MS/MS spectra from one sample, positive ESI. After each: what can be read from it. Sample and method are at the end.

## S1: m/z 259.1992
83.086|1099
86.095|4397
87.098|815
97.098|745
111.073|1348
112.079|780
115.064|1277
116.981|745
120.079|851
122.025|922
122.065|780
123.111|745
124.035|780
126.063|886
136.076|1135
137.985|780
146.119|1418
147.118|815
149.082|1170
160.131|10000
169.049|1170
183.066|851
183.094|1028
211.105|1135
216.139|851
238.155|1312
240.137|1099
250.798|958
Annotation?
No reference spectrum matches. Formula candidates: C13H27N2O3+ (score 0.13, explains 35%). Low-mass fragments fit 86.095 C5H12N+. Eluted at 189 s.

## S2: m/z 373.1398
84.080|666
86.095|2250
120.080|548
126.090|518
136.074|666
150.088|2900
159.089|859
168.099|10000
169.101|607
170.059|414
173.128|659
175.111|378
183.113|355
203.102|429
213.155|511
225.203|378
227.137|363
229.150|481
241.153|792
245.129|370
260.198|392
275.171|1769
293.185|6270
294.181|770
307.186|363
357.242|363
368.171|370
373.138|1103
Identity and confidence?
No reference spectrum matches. Formula candidates: C16H25N2O6S+ (score 0.10, explains 87%). Low-mass fragments fit 120.080 C8H10N+, 86.095 C5H12N+, 84.080 C5H10N+. Eluted at 190 s.

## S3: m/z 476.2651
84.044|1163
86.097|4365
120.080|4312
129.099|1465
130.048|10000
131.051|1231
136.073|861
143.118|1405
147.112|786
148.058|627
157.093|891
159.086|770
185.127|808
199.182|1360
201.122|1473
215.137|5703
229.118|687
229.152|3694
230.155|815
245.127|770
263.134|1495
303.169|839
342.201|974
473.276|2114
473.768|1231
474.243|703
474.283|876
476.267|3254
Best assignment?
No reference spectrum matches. Formula: undetermined. Low-mass fragments fit 86.097 C5H12N+, 84.044 C4H6NO+. Eluted at 192 s.

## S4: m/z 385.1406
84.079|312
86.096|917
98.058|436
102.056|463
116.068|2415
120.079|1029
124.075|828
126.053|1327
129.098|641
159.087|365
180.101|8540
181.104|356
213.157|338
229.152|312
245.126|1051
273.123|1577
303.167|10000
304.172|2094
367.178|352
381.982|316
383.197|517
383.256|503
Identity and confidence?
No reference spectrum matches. Formula candidates: C17H25N2O6S+ (score 0.12, explains 75%). Low-mass fragments fit 116.068 C5H10NO2+, 86.096 C5H12N+. Eluted at 193 s.

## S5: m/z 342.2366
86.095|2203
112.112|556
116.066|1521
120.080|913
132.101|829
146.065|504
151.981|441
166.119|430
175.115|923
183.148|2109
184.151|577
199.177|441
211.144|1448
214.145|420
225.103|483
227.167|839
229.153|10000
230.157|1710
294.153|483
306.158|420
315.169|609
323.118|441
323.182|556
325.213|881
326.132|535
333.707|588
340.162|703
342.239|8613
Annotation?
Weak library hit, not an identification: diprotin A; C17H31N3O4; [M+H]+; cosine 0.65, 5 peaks. Formula candidates: C17H32N3O4+ (score 0.84, explains 47%). If right, neutral C17H31N3O4, [M+H]+. If C17H32N3O4+: main product ions: 229.153 C11H21N2O3+, 211.144 C11H19N2O2+, 199.177 C11H23N2O+, 183.148 C10H19N2O+, 132.101 C6H14NO2+, 120.080 C8H10N+, 112.112 C7H14N+, 86.095 C5H12N+. Eluted at 193 s.

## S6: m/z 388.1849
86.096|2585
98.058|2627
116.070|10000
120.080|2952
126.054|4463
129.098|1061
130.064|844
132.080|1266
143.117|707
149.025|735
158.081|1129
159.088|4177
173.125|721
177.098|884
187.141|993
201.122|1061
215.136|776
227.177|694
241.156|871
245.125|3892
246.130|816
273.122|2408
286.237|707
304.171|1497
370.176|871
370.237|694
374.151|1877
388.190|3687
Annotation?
Ion formula probably C20H26N3O5+. Eluted at 194 s.
Assigned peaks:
m/z 86.096 C5H12N+
m/z 98.058 C5H8NO+
m/z 116.070 C5H10NO2+
m/z 120.080 C8H10N+
m/z 126.054 C6H8NO2+
m/z 130.064 C9H8N+
m/z 132.080 C9H10N+
m/z 143.117 C7H15N2O+
m/z 173.125 C8H17N2O2+
m/z 187.141 C9H19N2O2+
m/z 201.122 C9H17N2O3+
m/z 215.136 C10H19N2O3+
m/z 227.177 C17H23+
m/z 241.156 C17H21O+
m/z 245.125 C14H17N2O2+
m/z 273.122 C15H17N2O3+
m/z 370.176 C20H24N3O4+ (H2O lost)
Possible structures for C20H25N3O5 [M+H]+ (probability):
8% O=C1CCN(C(=O)NC(Cc2ccccc2)C(=O)N2CCCC2C(=O)O)CC1
3% CC(O)CC(=O)NC(Cc1c[nH]c2ccccc12)C(=O)N1CCCC1C(=O)O (in silico)
89% not listed

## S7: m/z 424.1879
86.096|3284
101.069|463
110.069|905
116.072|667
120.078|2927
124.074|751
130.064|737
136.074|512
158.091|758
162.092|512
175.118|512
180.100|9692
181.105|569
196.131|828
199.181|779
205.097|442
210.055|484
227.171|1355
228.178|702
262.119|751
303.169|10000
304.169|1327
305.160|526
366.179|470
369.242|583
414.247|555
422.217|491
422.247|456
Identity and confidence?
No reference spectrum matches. Formula candidates: C20H30N3O5S+ (score 0.10, explains 86%). Low-mass fragments fit 130.064 C9H8N+, 86.096 C5H12N+. Eluted at 195 s.

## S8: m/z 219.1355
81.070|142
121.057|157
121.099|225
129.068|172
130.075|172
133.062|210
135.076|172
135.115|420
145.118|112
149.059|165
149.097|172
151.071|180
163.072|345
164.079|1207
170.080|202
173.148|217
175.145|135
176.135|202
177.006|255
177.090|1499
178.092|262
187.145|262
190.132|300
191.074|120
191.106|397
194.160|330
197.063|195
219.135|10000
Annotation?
Ion formula probably C14H19O2+. This scan alone may not settle the call. Eluted at 196 s.

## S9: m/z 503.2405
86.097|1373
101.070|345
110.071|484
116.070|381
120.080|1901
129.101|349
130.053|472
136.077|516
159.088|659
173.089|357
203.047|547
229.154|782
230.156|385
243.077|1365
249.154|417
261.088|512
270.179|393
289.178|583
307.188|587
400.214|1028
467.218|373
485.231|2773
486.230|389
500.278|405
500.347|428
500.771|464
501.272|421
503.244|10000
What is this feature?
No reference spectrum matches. Formula: undetermined. Precursor loses 2 H2O to 467.218. Low-mass fragments fit 120.080 C8H10N+, 116.070 C5H10NO2+, 101.070 C4H9N2O+. Eluted at 197 s.

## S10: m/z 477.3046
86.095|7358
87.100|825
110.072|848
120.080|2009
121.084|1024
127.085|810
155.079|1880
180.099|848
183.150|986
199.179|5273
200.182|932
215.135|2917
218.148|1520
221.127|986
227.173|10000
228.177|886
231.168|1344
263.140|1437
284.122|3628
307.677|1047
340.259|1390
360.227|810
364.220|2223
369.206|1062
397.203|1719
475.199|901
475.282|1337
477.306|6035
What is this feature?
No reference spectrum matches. Formula: undetermined. Low-mass fragments fit 121.084 C5H13O3+, 120.080 C8H10N+, 86.095 C5H12N+. Eluted at 198 s.

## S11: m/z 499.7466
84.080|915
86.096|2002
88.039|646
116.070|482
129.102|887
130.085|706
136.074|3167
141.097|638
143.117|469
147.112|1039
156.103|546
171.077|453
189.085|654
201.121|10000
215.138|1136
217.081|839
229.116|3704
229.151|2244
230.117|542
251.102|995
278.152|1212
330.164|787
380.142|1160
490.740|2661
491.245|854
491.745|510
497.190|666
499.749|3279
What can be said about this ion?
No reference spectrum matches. Formula: undetermined. Low-mass fragments fit 88.039 C3H6NO2+, 86.096 C5H12N+, 84.080 C5H10N+. Eluted at 201 s.

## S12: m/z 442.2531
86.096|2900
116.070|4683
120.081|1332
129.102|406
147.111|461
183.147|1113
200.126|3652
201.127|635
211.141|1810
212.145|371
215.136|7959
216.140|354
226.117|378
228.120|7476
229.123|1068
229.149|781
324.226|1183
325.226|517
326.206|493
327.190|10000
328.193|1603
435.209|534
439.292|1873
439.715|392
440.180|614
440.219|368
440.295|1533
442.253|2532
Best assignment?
Tentatively COC(=O)CCC(=O)NC(CC(C)C)C(=O)NC(C(=O)N1CCCC1C(=O)O)C(C)C or a related isomer (C21H35N3O7, [M+H]+). Class: Carboxylic acids and derivatives. Eluted at 202 s.
Assigned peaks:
m/z 86.096 C5H12N+
m/z 116.070 C5H10NO2+
m/z 120.081 C8H10N+
m/z 129.102 C6H13N2O+
m/z 147.111 C6H15N2O2+
m/z 183.147 C10H19N2O+
m/z 200.126 C10H18NO3+
m/z 211.141 C11H19N2O2+
m/z 215.136 C10H19N2O3+
m/z 228.120 C11H18NO4+
m/z 324.226 C17H30N3O3+
m/z 326.206 C16H28N3O4+
m/z 327.190 C16H27N2O5+
m/z 442.253 precursor
Possible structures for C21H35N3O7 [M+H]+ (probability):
11% COC(=O)CCC(=O)NC(CC(C)C)C(=O)NC(C(=O)N1CCCC1C(=O)O)C(C)C
3% CC(C)CC(NC(=O)CCCC(=O)O)C(=O)NC(C(=O)N1CCCC1C(=O)O)C(C)C (in silico)
86% not listed

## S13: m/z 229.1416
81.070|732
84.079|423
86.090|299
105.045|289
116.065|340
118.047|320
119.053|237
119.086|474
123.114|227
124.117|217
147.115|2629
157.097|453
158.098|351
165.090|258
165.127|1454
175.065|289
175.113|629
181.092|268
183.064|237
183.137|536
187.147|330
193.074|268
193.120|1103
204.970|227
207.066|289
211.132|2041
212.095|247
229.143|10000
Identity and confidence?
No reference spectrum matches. Formula: undetermined. Precursor loses 2 H2O to 193.120. Low-mass fragments fit 165.127 C11H17O+, 84.079 C5H10N+, 81.070 C6H9+. Eluted at 202 s.

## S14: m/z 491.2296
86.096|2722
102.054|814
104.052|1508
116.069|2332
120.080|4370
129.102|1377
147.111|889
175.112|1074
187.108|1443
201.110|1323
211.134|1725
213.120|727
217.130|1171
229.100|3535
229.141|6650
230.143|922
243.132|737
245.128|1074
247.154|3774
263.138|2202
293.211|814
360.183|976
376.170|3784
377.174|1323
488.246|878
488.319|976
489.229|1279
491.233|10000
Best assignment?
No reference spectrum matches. Formula: undetermined. Low-mass fragments fit 129.102 C6H13N2O+, 120.080 C8H10N+, 116.069 C5H10NO2+, 102.054 C4H8NO2+, 86.096 C5H12N+. Eluted at 202 s.

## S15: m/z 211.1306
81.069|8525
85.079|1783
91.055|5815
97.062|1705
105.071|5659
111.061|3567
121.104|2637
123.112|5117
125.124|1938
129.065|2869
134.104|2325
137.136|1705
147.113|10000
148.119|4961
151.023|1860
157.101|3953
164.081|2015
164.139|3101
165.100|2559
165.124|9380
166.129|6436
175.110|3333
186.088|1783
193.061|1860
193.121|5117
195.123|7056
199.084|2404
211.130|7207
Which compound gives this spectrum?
Ion formula probably C12H19O3+. This scan alone may not settle the call. Much of the strong signal is not assigned to this ion. Eluted at 203 s.

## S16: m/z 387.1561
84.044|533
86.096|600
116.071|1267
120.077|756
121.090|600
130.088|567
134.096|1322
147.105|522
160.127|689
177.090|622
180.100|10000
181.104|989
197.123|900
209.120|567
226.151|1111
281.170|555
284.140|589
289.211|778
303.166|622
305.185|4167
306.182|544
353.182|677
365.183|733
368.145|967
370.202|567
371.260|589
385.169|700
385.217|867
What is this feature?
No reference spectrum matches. Formula: undetermined. Low-mass fragments fit 134.096 C9H12N+, 116.071 C5H10NO2+, 86.096 C5H12N+, 84.044 C4H6NO+. Eluted at 203 s.

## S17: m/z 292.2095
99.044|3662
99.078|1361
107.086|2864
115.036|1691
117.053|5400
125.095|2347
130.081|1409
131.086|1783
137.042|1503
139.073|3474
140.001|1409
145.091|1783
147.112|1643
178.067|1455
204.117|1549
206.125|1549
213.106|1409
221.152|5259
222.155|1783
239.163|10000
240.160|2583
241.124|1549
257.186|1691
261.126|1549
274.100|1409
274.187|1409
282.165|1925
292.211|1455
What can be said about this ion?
Ion formula probably C14H30NO5+. Eluted at 207 s.

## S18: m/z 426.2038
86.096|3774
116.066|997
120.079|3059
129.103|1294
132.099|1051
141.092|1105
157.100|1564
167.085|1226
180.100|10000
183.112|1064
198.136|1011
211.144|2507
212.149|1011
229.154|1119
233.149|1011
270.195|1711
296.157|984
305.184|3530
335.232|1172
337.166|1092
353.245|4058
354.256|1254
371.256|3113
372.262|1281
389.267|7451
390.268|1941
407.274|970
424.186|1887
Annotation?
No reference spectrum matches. Formula: undetermined. Low-mass fragments fit 86.096 C5H12N+. Eluted at 207 s.

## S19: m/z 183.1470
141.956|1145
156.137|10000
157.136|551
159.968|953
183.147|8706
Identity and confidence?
Likely formula C10H18N2O ([M+H]+, ion C10H19N2O+). This scan alone may not settle the call. Eluted at 207 s.
Assigned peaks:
m/z 156.137 C9H18NO+ (HCN lost)
m/z 183.147 precursor

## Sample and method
Species: Mus musculus
Instrument: maXis
Material: feces
Method: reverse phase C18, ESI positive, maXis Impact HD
Antibiotics: none
Extract: ethanol-water (9:1)
Treatment: high-fat diet
Genotype: wild type
Strain: C57Bl/6
Time: 6 months
Health: obese only
Project: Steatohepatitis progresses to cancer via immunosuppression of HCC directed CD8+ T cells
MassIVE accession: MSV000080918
